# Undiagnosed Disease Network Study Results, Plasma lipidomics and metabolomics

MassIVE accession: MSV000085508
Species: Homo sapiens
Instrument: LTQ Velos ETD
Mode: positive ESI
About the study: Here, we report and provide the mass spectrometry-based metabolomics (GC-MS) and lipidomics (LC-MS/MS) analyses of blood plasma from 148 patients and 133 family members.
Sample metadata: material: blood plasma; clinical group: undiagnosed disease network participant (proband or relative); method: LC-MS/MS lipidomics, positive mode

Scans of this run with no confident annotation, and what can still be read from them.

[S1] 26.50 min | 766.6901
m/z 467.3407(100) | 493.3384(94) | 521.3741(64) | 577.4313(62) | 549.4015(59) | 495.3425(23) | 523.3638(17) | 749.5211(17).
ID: The ion is C47H92NO6+. A better scan would help confirm this. Much of the strong signal is not assigned to this ion.

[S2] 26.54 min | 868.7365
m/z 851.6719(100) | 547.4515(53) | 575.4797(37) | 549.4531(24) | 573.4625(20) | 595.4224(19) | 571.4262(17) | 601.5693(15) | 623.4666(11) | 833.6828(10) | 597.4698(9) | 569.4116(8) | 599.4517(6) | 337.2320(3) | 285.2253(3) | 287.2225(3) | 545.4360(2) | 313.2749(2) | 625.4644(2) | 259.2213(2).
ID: Best ion formula, uncertain: C55H98NO6+. Much of the strong signal is not assigned to this ion.

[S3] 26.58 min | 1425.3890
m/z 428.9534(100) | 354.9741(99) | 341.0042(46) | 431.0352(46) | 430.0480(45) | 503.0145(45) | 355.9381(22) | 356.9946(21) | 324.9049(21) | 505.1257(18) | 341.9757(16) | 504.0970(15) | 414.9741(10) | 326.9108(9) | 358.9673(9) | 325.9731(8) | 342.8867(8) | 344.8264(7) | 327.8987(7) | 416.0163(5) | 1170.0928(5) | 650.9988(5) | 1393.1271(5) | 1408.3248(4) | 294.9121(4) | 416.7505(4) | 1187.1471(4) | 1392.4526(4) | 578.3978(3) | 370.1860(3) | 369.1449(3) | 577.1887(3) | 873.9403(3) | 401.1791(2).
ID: Likely siloxane background ion. A better scan would help confirm this. Estimated probability 0.93.

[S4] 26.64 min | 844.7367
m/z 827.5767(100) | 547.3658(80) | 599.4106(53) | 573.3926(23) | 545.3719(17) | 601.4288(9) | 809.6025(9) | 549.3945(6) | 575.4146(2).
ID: Best ion formula, uncertain: C53H98NO6+. Much of the strong signal is not assigned to this ion.

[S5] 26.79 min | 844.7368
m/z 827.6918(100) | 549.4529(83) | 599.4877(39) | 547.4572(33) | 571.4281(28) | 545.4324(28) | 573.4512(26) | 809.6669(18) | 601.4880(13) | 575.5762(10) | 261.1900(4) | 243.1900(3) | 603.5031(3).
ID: The ion is C53H98NO6+. A better scan would help confirm this.

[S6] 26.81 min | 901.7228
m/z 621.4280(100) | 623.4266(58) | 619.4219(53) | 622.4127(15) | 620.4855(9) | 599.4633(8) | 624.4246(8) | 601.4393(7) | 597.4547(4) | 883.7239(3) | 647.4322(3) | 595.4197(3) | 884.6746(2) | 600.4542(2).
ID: The ion is C57H98NaO6+. A better scan would help confirm this.

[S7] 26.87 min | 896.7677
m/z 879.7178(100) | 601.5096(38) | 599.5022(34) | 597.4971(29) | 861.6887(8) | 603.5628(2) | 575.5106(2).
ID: The ion is C57H102NO6+.

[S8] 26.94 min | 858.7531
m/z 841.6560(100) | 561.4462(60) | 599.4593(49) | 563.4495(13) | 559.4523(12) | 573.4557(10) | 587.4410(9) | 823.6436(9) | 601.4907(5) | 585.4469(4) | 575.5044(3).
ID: The ion is C54H100NO6+. A better scan would help confirm this. Much of the strong signal is not assigned to this ion.
